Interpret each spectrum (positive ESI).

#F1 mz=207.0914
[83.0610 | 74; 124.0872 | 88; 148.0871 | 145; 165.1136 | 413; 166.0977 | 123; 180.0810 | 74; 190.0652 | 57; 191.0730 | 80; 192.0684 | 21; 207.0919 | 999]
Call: Ion formula probably C14H11N2+. The call may need more than this one scan. Eluted at 188 s.

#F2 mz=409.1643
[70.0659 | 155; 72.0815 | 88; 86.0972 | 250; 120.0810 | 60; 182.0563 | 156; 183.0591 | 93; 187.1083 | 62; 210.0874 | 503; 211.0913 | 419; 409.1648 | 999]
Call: Low-mass fragments fit 120.0810 C8H10N+, 86.0972 C5H12N+, 72.0815 C4H10N+, 70.0659 C4H8N+. Eluted at 161 s.

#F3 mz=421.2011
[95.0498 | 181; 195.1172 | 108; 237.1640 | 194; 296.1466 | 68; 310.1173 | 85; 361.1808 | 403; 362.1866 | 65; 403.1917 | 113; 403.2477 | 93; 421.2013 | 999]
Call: Ion formula probably C26H29O5+. Eluted at 219 s.
Peaks:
m/z 421.2013 precursor
m/z 403.1917 C26H27O4+ loss of H2O
m/z 361.1808 C24H25O3+ loss of C2H4O2
m/z 237.1640 C18H21+
m/z 195.1172 C15H15+
m/z 95.0498 C6H7O+

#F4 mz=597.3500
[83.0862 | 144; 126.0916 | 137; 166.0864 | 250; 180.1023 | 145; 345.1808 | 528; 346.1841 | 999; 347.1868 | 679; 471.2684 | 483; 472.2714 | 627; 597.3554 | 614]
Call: Low-mass fragments fit 126.0916 C7H12NO+, 83.0862 C6H11+. Eluted at 204 s.

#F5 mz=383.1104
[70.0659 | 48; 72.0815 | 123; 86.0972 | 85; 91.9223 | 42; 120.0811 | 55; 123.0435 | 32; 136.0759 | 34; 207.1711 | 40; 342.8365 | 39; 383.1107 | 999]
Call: Low-mass fragments fit 136.0759 C8H10NO+, 120.0811 C8H10N+, 86.0972 C5H12N+, 72.0815 C4H10N+, 70.0659 C4H8N+. Eluted at 164 s.

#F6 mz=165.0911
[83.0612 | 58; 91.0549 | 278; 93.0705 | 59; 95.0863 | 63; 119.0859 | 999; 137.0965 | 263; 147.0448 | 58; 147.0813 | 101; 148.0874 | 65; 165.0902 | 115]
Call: Ion C10H13O2+, likely [M+H]+ of C10H12O2; structure open. Eluted at 155 s.
Peaks:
m/z 165.0902 precursor
m/z 147.0813 C10H11O+ loss of H2O
m/z 137.0965 C9H13O+ loss of CO
m/z 119.0859 C9H11+ loss of CH2O2
m/z 95.0863 C7H11+ loss of C3H2O2
m/z 93.0705 C7H9+ loss of C3H4O2
m/z 91.0549 C7H7+ loss of C3H6O2

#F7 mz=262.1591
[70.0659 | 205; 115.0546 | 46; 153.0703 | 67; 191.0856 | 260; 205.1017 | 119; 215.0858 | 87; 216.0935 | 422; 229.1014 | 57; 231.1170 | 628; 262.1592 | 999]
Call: [M+H]+ of C19H19N; a weak lead is Norcyclobenzaprine, CNCCC=C1c2ccccc2C=Cc2ccccc21 or something close to it. Eluted at 177 s.
Possible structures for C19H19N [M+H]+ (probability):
Norcyclobenzaprine, CNCCC=C1c2ccccc2C=Cc2ccccc21: 39%
CNCCC=C1C=c2ccccc2=Cc2ccccc21: 10%
CNCC=CC12CC(c3ccccc31)c1ccccc12: 6%
something else: 45%
Peaks:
m/z 262.1592 precursor
m/z 231.1170 C18H15+ loss of CH5N
m/z 216.0935 C17H12+•
m/z 205.1017 C16H13+ loss of C3H7N
m/z 191.0856 C15H11+ loss of C4H9N
m/z 153.0703 C12H9+
m/z 115.0546 C9H7+
m/z 70.0659 C4H8N+

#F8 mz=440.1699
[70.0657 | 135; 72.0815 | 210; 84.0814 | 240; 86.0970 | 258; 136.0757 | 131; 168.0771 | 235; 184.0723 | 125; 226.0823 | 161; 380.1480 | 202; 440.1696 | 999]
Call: Ranked ion formulas (unconfirmed): C16H30N3O9S+ (79% of fragment height). Low-mass fragments fit 168.0771 C7H10N3O2+, 136.0757 C8H10NO+, 86.0970 C5H12N+, 84.0814 C5H10N+, 72.0815 C4H10N+, 70.0657 C4H8N+. Eluted at 143 s.

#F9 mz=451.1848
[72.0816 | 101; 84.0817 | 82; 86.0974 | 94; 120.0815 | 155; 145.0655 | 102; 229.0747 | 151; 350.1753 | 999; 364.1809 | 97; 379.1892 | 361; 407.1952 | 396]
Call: Losses from the precursor: CO2 to 407.1952. Low-mass fragments fit 120.0815 C8H10N+. Eluted at 187 s.

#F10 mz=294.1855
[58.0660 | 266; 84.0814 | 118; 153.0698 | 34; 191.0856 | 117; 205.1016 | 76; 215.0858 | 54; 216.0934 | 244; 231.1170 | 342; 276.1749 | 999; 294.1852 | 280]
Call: Likely E-10-Hydroxyamitriptyline, CN(C)CCC=C1c2ccccc2CC(O)c2ccccc21 (C20H23NO, [M+H]+). Class: Dibenzocycloheptenes. Eluted at 179 s.
Possible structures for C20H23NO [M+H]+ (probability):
E-10-Hydroxyamitriptyline, CN(C)CCC=C1c2ccccc2CC(O)c2ccccc21: 72%
CN(C)CCCC1(O)c2ccccc2C=Cc2ccccc21: 5%
something else: 23%
Peaks:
m/z 294.1852 precursor
m/z 276.1749 C20H22N+ loss of H2O
m/z 231.1170 C18H15+ loss of C2H9NO
m/z 216.0934 C17H12+•
m/z 205.1016 C16H13+ loss of C4H11NO
m/z 191.0856 C15H11+
m/z 84.0814 C5H10N+
m/z 58.0660 C3H8N+ dimethyliminium

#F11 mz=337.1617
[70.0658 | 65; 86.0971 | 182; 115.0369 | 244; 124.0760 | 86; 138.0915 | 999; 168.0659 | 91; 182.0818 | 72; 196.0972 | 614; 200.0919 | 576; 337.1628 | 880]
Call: Low-mass fragments fit 138.0915 C8H12NO+, 124.0760 C7H10NO+, 86.0971 C5H12N+, 70.0658 C4H8N+. Eluted at 147 s.

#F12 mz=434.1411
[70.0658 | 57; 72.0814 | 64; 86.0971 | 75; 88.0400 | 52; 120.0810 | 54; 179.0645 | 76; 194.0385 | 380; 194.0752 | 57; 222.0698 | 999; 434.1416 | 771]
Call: Ranked ion formulas (unconfirmed): C17H28N3O6S2+ (80% of fragment height). Low-mass fragments fit 120.0810 C8H10N+, 88.0400 C3H6NO2+, 86.0971 C5H12N+, 72.0814 C4H10N+, 70.0658 C4H8N+. Eluted at 180 s.

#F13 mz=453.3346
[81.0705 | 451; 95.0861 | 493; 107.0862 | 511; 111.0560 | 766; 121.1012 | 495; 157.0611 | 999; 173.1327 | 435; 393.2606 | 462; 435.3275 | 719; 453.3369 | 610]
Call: Low-mass fragments fit 173.1327 C13H17+, 157.0611 C6H9N2O3+, 121.1012 C9H13+, 111.0560 C5H7N2O+, 107.0862 C8H11+, 95.0861 C7H11+, 81.0705 C6H9+. Eluted at 245 s.

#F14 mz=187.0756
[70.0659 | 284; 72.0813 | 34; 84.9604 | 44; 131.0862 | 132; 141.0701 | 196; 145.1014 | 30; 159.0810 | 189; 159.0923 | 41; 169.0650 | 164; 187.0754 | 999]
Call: Losses from the precursor: H2O to 169.0650, CO to 159.0810, CH2O2 to 141.0701. Low-mass fragments fit 141.0701 C11H9+, 131.0862 C10H11+, 72.0813 C4H10N+, 70.0659 C4H8N+. Eluted at 164 s.

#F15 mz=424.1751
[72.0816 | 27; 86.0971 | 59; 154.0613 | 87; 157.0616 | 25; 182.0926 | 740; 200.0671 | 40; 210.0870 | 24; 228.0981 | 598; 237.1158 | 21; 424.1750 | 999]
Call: Ranked ion formulas (unconfirmed): C16H30N3O8S+ (85% of fragment height). Low-mass fragments fit 154.0613 C6H8N3O2+, 86.0971 C5H12N+. Eluted at 159 s.

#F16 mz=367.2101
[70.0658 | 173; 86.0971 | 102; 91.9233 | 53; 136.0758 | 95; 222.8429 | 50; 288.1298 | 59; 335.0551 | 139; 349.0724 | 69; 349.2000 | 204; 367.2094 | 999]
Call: Losses from the precursor: H2O to 349.2000. Low-mass fragments fit 136.0758 C8H10NO+, 86.0971 C5H12N+, 70.0658 C4H8N+. Eluted at 180 s.

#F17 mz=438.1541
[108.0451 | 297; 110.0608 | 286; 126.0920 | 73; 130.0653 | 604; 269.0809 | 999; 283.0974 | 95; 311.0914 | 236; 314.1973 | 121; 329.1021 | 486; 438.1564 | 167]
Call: Ranked ion formulas (unconfirmed): C24H24NO7+ (77% of fragment height); C16H28N3O9S+ (81% of fragment height). Top candidate: [M+H]+ of C24H23NO7. If C24H24NO7+: main product ions: 329.1021 C18H17O6+, 311.0914 C18H15O5+, 283.0974 C17H15O4+, 269.0809 C16H13O4+, 130.0653 C9H8N+, 126.0920 C7H12NO+, 110.0608 C6H8NO+, 108.0451 C6H6NO+. Eluted at 229 s.

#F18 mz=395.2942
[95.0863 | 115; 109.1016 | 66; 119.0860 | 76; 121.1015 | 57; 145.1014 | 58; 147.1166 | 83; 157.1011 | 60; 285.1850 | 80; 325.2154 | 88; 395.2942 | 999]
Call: Ion formula probably C27H39O2+. Eluted at 206 s.
Peaks:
m/z 395.2942 precursor
m/z 285.1850 C19H25O2+
m/z 157.1011 C12H13+
m/z 147.1166 C11H15+
m/z 145.1014 C11H13+
m/z 121.1015 C9H13+
m/z 119.0860 C9H11+
m/z 109.1016 C8H13+
m/z 95.0863 C7H11+

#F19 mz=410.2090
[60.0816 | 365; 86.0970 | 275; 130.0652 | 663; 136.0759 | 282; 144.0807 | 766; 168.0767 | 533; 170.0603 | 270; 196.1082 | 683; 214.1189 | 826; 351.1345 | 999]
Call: Low-mass fragments fit 168.0767 C7H10N3O2+, 144.0807 C10H10N+, 136.0759 C8H10NO+, 130.0652 C9H8N+, 86.0970 C5H12N+. Eluted at 156 s.

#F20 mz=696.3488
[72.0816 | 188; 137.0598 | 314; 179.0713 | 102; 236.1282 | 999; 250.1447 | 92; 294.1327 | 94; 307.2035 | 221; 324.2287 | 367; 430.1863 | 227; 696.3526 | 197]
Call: Ranked ion formulas (unconfirmed): C37H50N3O10+ (88% of fragment height). Eluted at 189 s.

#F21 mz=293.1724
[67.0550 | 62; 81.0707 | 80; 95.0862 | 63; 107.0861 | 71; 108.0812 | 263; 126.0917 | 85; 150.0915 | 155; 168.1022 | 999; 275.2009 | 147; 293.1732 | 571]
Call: Ion formula probably C15H26NaO4+. Some main peaks are unassigned, so the spectrum may be mixed. Eluted at 222 s.

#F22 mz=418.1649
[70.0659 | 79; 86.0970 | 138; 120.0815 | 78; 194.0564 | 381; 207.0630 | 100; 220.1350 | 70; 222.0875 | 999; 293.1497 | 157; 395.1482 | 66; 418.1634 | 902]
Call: Low-mass fragments fit 120.0815 C8H10N+, 86.0970 C5H12N+, 70.0659 C4H8N+. Eluted at 185 s.

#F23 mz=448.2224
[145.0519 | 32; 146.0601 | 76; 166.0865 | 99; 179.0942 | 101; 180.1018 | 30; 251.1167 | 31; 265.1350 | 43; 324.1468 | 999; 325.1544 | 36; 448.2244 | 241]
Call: Ranked ion formulas (unconfirmed): C26H30N3O4+ (94% of fragment height). Eluted at 207 s.

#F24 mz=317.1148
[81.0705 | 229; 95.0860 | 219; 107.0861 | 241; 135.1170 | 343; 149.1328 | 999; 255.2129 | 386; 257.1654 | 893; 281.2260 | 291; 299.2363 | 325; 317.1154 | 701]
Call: Composition C19H18NaO3+; not identified further. Another ion of the same compound would help confirm this. Eluted at 245 s.

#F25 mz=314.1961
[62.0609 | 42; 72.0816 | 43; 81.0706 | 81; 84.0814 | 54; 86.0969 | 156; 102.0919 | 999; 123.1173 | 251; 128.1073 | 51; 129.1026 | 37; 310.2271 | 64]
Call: Ion C16H28NO5+, likely [M+H]+ of C16H27NO5; structure open. Eluted at 121 s.
Peaks:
m/z 128.1073 C7H14NO+
m/z 123.1173 C9H15+
m/z 102.0919 C5H12NO+
m/z 86.0969 C5H12N+
m/z 84.0814 C5H10N+
m/z 81.0706 C6H9+
m/z 72.0816 C4H10N+
m/z 62.0609 C2H8NO+

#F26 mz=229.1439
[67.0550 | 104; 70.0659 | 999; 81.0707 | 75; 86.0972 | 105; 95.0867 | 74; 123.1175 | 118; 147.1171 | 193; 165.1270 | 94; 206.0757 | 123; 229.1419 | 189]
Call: Low-mass fragments fit 123.1175 C9H15+, 86.0972 C5H12N+, 70.0659 C4H8N+, 67.0550 C5H7+. Eluted at 183 s.

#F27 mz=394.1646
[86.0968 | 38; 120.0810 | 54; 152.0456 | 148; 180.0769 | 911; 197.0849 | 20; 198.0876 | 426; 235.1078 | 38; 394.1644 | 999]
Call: Ranked ion formulas (unconfirmed): C15H28N3O7S+ (100% of fragment height). If C15H28N3O7S+: peaks explained: 235.1078 C12H15N2O3+, 198.0876 C8H12N3O3+, 180.0769 C8H10N3O2+, 152.0456 C6H6N3O2+, 120.0810 C8H10N+, 86.0968 C5H12N+. Eluted at 166 s.

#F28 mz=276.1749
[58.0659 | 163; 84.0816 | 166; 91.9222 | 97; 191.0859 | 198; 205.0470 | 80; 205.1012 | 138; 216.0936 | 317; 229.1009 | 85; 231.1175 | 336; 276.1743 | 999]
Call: Likely cyclobenzaprine, CN(C)CCC=C1c2ccccc2C=Cc2ccccc21 or a close isomer (C20H21N, [M+H]+). Eluted at 179 s.
Possible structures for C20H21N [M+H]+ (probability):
cyclobenzaprine, CN(C)CCC=C1c2ccccc2C=Cc2ccccc21: 36%
something else: 64%
Peaks:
m/z 276.1743 precursor
m/z 231.1175 C18H15+ loss of C2H7N
m/z 216.0936 C17H12+•
m/z 205.1012 C16H13+ loss of C4H9N
m/z 191.0859 C15H11+ loss of C5H11N
m/z 84.0816 C5H10N+
m/z 58.0659 C3H8N+

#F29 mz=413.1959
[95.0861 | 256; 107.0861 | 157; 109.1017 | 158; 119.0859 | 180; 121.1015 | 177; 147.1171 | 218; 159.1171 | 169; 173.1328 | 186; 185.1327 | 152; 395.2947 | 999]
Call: Ion formula probably C24H29O6+. Another ion of the same compound would help confirm this. Eluted at 237 s.
Peaks:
m/z 185.1327 C14H17+
m/z 173.1328 C13H17+
m/z 159.1171 C12H15+
m/z 147.1171 C11H15+
m/z 121.1015 C9H13+
m/z 119.0859 C9H11+
m/z 109.1017 C8H13+
m/z 107.0861 C8H11+
m/z 95.0861 C7H11+

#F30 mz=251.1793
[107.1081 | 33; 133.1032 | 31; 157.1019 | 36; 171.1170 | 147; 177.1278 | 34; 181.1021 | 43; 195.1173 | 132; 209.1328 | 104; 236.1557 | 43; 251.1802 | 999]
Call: Ion formula probably C19H23+. Eluted at 176 s.
Peaks:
m/z 251.1802 precursor
m/z 236.1557 C18H20+•
m/z 209.1328 C16H17+ loss of C3H6
m/z 195.1173 C15H15+ loss of C4H8
m/z 181.1021 C14H13+ loss of C5H10
m/z 171.1170 C13H15+ loss of C6H8
m/z 157.1019 C12H13+ loss of C7H10

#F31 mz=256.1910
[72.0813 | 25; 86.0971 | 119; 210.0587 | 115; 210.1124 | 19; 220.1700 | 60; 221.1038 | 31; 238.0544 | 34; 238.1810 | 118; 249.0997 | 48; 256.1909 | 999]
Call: Ion formula probably C14H26NO3+. Eluted at 125 s.
Possible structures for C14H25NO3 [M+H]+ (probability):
O=C(O)CCCCCCCC(=O)N1CCCCC1 (in silico): 8%
C=C(C)C1CCC(C)(O)C([N+]2([O-])CCOCC2)C1: 4%
O=C(O)CCCCCCCCCN1CCCC1=O (in silico): 3%
something else: 85%
Peaks:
m/z 256.1909 precursor
m/z 238.1810 C14H24NO2+ loss of H2O
m/z 220.1700 C14H22NO+ loss of 2 H2O
m/z 86.0971 C5H12N+
m/z 72.0813 C4H10N+

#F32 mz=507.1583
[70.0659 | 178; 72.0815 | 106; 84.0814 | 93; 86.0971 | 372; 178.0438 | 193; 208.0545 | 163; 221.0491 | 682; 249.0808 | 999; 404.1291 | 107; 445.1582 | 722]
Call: Low-mass fragments fit 86.0971 C5H12N+, 84.0814 C5H10N+, 72.0815 C4H10N+, 70.0659 C4H8N+. Eluted at 168 s.

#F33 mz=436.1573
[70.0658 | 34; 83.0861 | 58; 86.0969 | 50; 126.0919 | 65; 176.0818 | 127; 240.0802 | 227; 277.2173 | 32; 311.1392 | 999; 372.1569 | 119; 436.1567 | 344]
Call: Low-mass fragments fit 126.0919 C7H12NO+, 86.0969 C5H12N+, 83.0861 C6H11+. Eluted at 193 s.

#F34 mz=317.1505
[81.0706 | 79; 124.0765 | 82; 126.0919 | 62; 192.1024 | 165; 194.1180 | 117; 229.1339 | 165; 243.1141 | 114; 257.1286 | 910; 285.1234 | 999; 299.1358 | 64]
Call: Ion C17H21N2O4+, likely [M+H]+ of C17H20N2O4; structure open. Eluted at 220 s.
Peaks:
m/z 285.1234 C16H17N2O3+ loss of CH4O
m/z 257.1286 C15H17N2O2+ loss of C2H4O2
m/z 243.1141 C14H15N2O2+ loss of C3H6O2
m/z 229.1339 C14H17N2O+ loss of C3H4O3
m/z 194.1180 C11H16NO2+
m/z 192.1024 C11H14NO2+
m/z 126.0919 C7H12NO+
m/z 124.0765 C7H10NO+
m/z 81.0706 C6H9+

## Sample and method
Organism: Homo sapiens
Instrument: Q Exactive
Study design: Pilot study of an anti-inflammatory diet in patients with active rheumatoid arthritis. Plasma and fecal samples were collected from each patient at three time points (T1, T2, T3) during the diet. Food items and blanks were also run.
Sample: clinical group: rheumatoid arthritis; extract: methanol-water (1:1); treatment: anti-inflammatory diet; method: C18 reverse phase, ESI positive, Q Exactive; time: visit T3; material: feces
Title: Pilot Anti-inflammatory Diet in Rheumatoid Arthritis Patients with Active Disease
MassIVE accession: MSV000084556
